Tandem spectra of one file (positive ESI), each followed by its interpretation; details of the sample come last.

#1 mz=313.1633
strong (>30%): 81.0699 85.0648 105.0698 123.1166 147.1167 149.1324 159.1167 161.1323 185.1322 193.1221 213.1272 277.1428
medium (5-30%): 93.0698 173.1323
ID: Likely formula C16H24O6 ([M+H]+, ion C16H25O6+). (p = 0.75). Observed at 3.5 min.
Annotated peaks: 81.0699 C6H9+; 85.0648 C5H9O+; 93.0698 C7H9+; 105.0698 C8H9+; 123.1166 C9H15+; 147.1167 C11H15+; 149.1324 C11H17+; 159.1167 C12H15+; 161.1323 C12H17+; 173.1323 C13H17+; 185.1322 C14H17+; 193.1221 C12H17O2+; 213.1272 C15H17O+; 277.1428 C16H21O4+ (loss of 2 H2O)

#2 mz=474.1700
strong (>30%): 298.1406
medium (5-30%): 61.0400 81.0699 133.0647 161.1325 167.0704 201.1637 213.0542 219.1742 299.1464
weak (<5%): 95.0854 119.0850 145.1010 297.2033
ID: Small ions: 167.0704 C9H11O3+, 161.1325 C12H17+, 81.0699 C6H9+. Formula: undetermined. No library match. Observed at 3.5 min.

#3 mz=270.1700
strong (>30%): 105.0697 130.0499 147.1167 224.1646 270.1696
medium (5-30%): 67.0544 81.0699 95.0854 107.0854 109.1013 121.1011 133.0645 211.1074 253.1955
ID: Precursor loses CH2O2 to 224.1646. Small ions: 147.1167 C11H15+, 130.0499 C5H8NO3+, 121.1011 C9H13+, 109.1013 C8H13+, 107.0854 C8H11+, 105.0697 C8H9+, 95.0854 C7H11+, 81.0699 C6H9+, 67.0544 C5H7+. Formula: undetermined. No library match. Observed at 3.5 min.

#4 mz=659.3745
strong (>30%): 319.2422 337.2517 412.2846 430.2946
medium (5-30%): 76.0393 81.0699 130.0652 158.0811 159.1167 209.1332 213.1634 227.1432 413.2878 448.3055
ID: Ion formula C32H55N2O12+; adduct and structure open. Class: Steroids and steroid derivatives. (p = 0.98). Observed at 3.6 min.
Annotated peaks: 76.0393 C2H6NO2+; 81.0699 C6H9+; 130.0652 C9H8N+; 158.0811 C7H12NO3+; 159.1167 C12H15+; 209.1332 C16H17+; 213.1634 C16H21+; 227.1432 C16H19O+; 319.2422 C24H31+; 337.2517 C24H33O+; 430.2946 C26H40NO4+; 448.3055 C26H42NO5+

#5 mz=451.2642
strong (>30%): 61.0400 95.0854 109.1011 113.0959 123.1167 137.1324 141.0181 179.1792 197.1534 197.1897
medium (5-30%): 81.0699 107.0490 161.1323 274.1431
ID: Candidate ion formulas, none certain: C20H39N2O9+ (93% of fragment height). If C20H39N2O9+: main product ions: 197.1897 C13H25O+, 197.1534 C12H21O2+, 179.1792 C13H23+, 161.1323 C12H17+, 141.0181 C6H5O4+, 137.1324 C10H17+, 123.1167 C9H15+, 113.0959 C7H13O+, 109.1011 C8H13+, 107.0490 C7H7O+, 95.0854 C7H11+, 81.0699 C6H9+. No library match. Observed at 3.7 min.

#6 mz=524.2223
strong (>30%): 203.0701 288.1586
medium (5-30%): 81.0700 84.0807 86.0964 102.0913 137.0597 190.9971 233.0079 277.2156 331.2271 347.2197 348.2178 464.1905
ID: Small ions: 137.0597 C8H9O2+, 102.0913 C5H12NO+, 86.0964 C5H12N+, 84.0807 C5H10N+, 81.0700 C6H9+. Possible markers: 84.0807 (lysine or pipecolate immonium). Candidate ion formulas, none certain: C24H34N3O10+ (97% of fragment height). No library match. Observed at 3.7 min.

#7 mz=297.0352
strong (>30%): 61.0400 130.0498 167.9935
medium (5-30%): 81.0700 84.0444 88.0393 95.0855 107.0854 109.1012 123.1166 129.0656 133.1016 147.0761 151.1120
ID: Precursor loses C5H7NO3 to 167.9935. Small ions: 95.0855 C7H11+, 88.0393 C3H6NO2+, 84.0444 C4H6NO+, 81.0700 C6H9+. Possible markers: 84.0444 (glutamate or glutamine fragment). Candidate ion formulas, none certain: C12H13N2O3S2+ (86% of fragment height). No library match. Observed at 3.8 min.

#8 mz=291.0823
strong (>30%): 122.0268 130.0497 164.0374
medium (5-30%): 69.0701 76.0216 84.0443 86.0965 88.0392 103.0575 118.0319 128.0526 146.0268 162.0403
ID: Precursor loses C5H7NO3 to 162.0403. Small ions: 130.0497 C5H8NO3+, 88.0392 C3H6NO2+, 86.0965 C5H12N+, 84.0443 C4H6NO+, 69.0701 C5H9+. Candidate ion formulas, none certain: C11H19N2O3S2+ (100% of fragment height). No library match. Observed at 3.8 min.

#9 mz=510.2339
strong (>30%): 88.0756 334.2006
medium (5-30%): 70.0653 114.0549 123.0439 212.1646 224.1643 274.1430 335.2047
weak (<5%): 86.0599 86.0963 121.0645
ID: Likely formula C25H35NO10 ([M+H]+, ion C25H36NO10+). (p = 0.87). Observed at 3.8 min.
Annotated peaks: 70.0653 C4H8N+; 86.0963 C5H12N+; 88.0756 C4H10NO+; 114.0549 C5H8NO2+; 121.0645 C8H9O+; 123.0439 C7H7O2+; 212.1646 C12H22NO2+; 224.1643 C13H22NO2+; 274.1430 C16H20NO3+; 334.2006 C19H28NO4+

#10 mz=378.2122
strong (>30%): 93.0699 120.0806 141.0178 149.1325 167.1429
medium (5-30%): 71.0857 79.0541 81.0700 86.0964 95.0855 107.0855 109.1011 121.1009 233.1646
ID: Tentative composition C17H32NO8+. (p = 0.59). Observed at 3.9 min.
Annotated peaks: 71.0857 C5H11+; 79.0541 C6H7+; 81.0700 C6H9+; 93.0699 C7H9+; 95.0855 C7H11+; 107.0855 C8H11+; 109.1011 C8H13+; 121.1009 C9H13+; 141.0178 C6H5O4+; 149.1325 C11H17+; 167.1429 C11H19O+

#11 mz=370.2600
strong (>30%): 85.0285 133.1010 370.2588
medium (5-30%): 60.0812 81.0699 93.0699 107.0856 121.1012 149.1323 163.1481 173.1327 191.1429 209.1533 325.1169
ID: A weak lead: CAR 13:2;O, C20H35NO5, [M+H]+. (p = 0.68). Observed at 3.9 min.
Annotated peaks: 60.0812 C3H10N+; 81.0699 C6H9+; 85.0285 C4H5O2+; 93.0699 C7H9+; 107.0856 C8H11+; 121.1012 C9H13+; 133.1010 C10H13+; 149.1323 C11H17+; 163.1481 C12H19+; 173.1327 C13H17+; 191.1429 C13H19O+; 209.1533 C13H21O2+; 370.2588 C20H36NO5+ (precursor)

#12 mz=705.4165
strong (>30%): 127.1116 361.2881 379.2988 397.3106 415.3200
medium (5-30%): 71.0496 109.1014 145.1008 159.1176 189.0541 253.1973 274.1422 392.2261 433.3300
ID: Small ions: 145.1008 C11H13+, 127.1116 C8H15O+, 109.1014 C8H13+, 71.0496 C4H7O+. Formula: undetermined. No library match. Observed at 3.9 min.

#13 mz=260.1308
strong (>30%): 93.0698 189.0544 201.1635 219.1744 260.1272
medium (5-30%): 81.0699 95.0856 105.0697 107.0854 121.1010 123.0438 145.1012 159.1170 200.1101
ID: Precursor loses C2H4O2 to 200.1101. Small ions: 121.1010 C9H13+, 107.0854 C8H11+, 95.0856 C7H11+, 93.0698 C7H9+, 81.0699 C6H9+. Formula: undetermined. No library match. Observed at 3.9 min.

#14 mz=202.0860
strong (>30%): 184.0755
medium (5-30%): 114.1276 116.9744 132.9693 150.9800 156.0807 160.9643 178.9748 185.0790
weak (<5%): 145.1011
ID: Precursor loses H2O to 184.0755. Candidate ion formulas, none certain: C12H12NO2+ (43% of fragment height). Top candidate: [M+H]+ of C12H11NO2. If C12H12NO2+: fragment formulas: 184.0755 C12H10NO+, 156.0807 C11H10N+. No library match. Observed at 4.0 min.

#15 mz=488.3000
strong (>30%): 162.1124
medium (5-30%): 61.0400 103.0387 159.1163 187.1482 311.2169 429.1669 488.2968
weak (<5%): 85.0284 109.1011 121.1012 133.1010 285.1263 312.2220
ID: Small ions: 162.1124 C7H16NO3+, 159.1163 C12H15+, 103.0387 C4H7O3+. Formula: undetermined. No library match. Observed at 4.0 min.

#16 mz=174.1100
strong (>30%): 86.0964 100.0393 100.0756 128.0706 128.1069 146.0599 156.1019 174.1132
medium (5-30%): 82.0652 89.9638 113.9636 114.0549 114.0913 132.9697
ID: Small ions: 128.0706 C6H10NO2+, 114.0549 C5H8NO2+, 100.0756 C5H10NO+, 100.0393 C4H6NO2+. Formula: undetermined. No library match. Observed at 4.0 min.

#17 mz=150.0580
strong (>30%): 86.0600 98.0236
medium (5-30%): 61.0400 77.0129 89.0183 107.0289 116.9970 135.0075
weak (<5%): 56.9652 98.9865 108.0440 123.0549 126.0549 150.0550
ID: Tentative composition C5H12NO2S+. This spectrum alone may not be enough to confirm it. Some main peaks are unassigned, so the spectrum may be mixed. Observed at 4.0 min.

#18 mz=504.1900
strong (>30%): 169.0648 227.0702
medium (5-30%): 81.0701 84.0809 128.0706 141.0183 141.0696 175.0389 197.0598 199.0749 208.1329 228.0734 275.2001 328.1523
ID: Small ions: 141.0696 C11H9+, 141.0183 C6H5O4+, 128.0706 C6H10NO2+, 84.0809 C5H10N+, 81.0701 C6H9+. Formula: undetermined. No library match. Observed at 4.1 min.

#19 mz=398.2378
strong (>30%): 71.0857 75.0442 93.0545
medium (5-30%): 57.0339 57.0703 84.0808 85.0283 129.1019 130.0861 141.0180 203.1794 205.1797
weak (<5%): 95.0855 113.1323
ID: Tentative composition C17H36NO9+. This spectrum alone may not be enough to confirm it. (p = 0.68). Observed at 4.1 min.
Candidates for C17H32O9 [M+NH4]+, with the chance of each: 33% C=CCOCCOCCOCCOCCOCCOCCOCC(=O)O; 67% none of these
Annotated peaks: 57.0339 C3H5O+; 57.0703 C4H9+; 71.0857 C5H11+; 75.0442 C3H7O2+; 85.0283 C4H5O2+; 93.0545 C3H9O3+; 95.0855 C7H11+; 113.1323 C8H17+; 141.0180 C6H5O4+; 203.1794 C15H23+; 205.1797 C11H25O3+

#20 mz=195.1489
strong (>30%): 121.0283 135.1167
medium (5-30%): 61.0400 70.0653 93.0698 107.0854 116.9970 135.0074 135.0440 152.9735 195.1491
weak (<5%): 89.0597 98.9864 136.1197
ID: Ion formula C11H19N2O+; adduct and structure open. (p = 0.96). Observed at 4.2 min.
Annotated peaks: 70.0653 C4H8N+; 93.0698 C7H9+; 107.0854 C8H11+ (loss of C3H8N2O); 135.1167 C10H15+ (loss of CH4N2O); 195.1491 C11H19N2O+ (precursor)

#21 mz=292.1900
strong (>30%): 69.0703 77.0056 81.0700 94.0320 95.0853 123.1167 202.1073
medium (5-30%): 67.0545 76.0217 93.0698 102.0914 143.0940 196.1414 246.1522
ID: Tentative composition C17H26NO3+. (p = 0.83). Observed at 4.2 min.
Annotated peaks: 67.0545 C5H7+; 69.0703 C5H9+; 81.0700 C6H9+; 93.0698 C7H9+; 95.0853 C7H11+; 102.0914 C5H12NO+; 123.1167 C9H15+

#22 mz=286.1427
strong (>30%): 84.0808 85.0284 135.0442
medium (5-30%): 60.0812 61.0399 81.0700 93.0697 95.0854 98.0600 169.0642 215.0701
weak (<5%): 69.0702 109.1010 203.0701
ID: Tentative composition C17H20NO3+. (p = 0.68). Observed at 4.2 min.
Annotated peaks: 60.0812 C3H10N+; 69.0702 C5H9+; 81.0700 C6H9+; 84.0808 C5H10N+; 85.0284 C4H5O2+; 93.0697 C7H9+; 95.0854 C7H11+; 98.0600 C5H8NO+; 109.1010 C8H13+; 135.0442 C8H7O2+; 169.0642 C12H9O+; 203.0701 C12H11O3+ (loss of C5H9N); 215.0701 C13H11O3+ (loss of C4H9N)

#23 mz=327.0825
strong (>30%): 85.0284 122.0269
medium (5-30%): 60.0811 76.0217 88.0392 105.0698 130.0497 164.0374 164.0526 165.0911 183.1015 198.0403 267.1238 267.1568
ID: Tentatively CC(=O)NC(CSC(=S)NCCc1ccccc1)C(=O)O (C14H18N2O3S2, [M+H]+). Class: Carboxylic acids and derivatives. (p = 0.66). Observed at 4.2 min.
Candidates for C14H18N2O3S2 [M+H]+, with the chance of each: 66% CC(=O)NC(CSC(=S)NCCc1ccccc1)C(=O)O; 34% none of these
Annotated peaks: 60.0811 C3H10N+; 76.0217 C2H6NS+; 85.0284 C4H5O2+; 88.0392 C3H6NO2+; 105.0698 C8H9+; 122.0269 C3H8NO2S+; 130.0497 C5H8NO3+; 164.0374 C5H10NO3S+; 164.0526 C9H10NS+; 165.0911 C10H13O2+; 183.1015 C10H15O3+; 198.0403 C9H12NS2+

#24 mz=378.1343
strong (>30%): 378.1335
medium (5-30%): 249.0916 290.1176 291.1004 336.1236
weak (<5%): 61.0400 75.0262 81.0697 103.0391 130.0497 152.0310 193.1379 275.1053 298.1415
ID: Precursor loses C2H2O to 336.1236, C5H7NO3 to 249.0916. Small ions: 130.0497 C5H8NO3+, 103.0391 C4H7O3+, 81.0697 C6H9+. Formula: undetermined. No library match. Observed at 4.2 min.

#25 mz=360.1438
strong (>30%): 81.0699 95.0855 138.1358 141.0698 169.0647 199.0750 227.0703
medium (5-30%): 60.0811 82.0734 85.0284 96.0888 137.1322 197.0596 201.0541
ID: Tentative composition C19H22NO6+. (p = 0.60). Observed at 4.3 min.
Candidates for C19H21NO6 [M+H]+, with the chance of each: 20% Cc1coc2cc3oc(=O)c(CC(=O)N(C)CC(O)CO)c(C)c3cc12; 7% Cc1coc2cc3oc(=O)c(CCC(=O)NCC(O)CO)c(C)c3cc12; 73% none of these
Annotated peaks: 60.0811 C3H10N+; 81.0699 C6H9+; 85.0284 C4H5O2+; 95.0855 C7H11+; 137.1322 C10H17+; 141.0698 C11H9+; 169.0647 C12H9O+; 197.0596 C13H9O2+; 199.0750 C13H11O2+; 201.0541 C12H9O3+; 227.0703 C14H11O3+

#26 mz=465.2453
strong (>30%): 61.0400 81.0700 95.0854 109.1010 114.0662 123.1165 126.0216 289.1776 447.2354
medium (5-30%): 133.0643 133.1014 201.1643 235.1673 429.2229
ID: Precursor loses H2O to 447.2354. Candidate ion formulas, none certain: C21H33N6O6+ (93% of fragment height). Top candidate: [M+H]+ of C21H32N6O6. If C21H33N6O6+: assigned ions: 447.2354 C21H31N6O5+, 429.2229 C21H29N6O4+, 289.1776 C14H21N6O+, 235.1673 C11H19N6+, 201.1643 C15H21+, 133.1014 C10H13+, 133.0643 C9H9O+, 123.1165 C9H15+, 114.0662 C4H8N3O+, 109.1010 C8H13+, 95.0854 C7H11+, 81.0700 C6H9+. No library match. Observed at 4.3 min.

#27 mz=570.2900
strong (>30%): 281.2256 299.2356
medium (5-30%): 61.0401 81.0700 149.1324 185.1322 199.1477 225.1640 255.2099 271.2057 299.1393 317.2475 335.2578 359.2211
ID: Candidate ion formulas, none certain: C28H44NO11+ (89% of fragment height). If C28H44NO11+: peaks explained: 359.2211 C22H31O4+, 335.2578 C21H35O3+, 317.2475 C21H33O2+, 299.2356 C21H31O+, 281.2256 C21H29+, 271.2057 C19H27O+, 255.2099 C19H27+, 225.1640 C17H21+, 199.1477 C15H19+, 185.1322 C14H17+, 149.1324 C11H17+, 81.0700 C6H9+. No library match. Observed at 4.3 min.

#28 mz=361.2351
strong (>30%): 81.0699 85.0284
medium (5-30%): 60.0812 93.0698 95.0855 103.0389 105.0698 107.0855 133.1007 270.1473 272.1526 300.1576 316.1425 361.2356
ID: Tentative composition C20H34NaO4+. (p = 0.51). Observed at 4.4 min.
Annotated peaks: 81.0699 C6H9+; 85.0284 C4H5O2+; 93.0698 C7H9+; 95.0855 C7H11+; 103.0389 C4H7O3+; 105.0698 C8H9+; 107.0855 C8H11+; 133.1007 C10H13+; 361.2356 C20H34NaO4+ (precursor)

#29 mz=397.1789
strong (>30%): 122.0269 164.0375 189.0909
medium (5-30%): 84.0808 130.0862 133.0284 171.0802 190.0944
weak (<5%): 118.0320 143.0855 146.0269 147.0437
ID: Candidate ion formulas, none certain: C19H29N2O5S+ (92% of fragment height). Top candidate: [M+H]+ of C19H28N2O5S. If C19H29N2O5S+: peaks explained: 189.0909 C12H13O2+, 171.0802 C12H11O+, 164.0375 C5H10NO3S+, 146.0269 C5H8NO2S+, 143.0855 C11H11+, 133.0284 C8H5O2+, 130.0862 C6H12NO2+, 122.0269 C3H8NO2S+, 84.0808 C5H10N+. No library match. Observed at 4.4 min.

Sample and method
Sample origin: Homo sapiens
Mass spectrometer: Q Exactive
Preparation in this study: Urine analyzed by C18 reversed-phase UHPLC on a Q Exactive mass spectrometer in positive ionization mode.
Clinical group: type 1 diabetes
Material: urine
Method: C18 RP-UHPLC positive mode, Q Exactive
Study: SEED Grants - - Urine
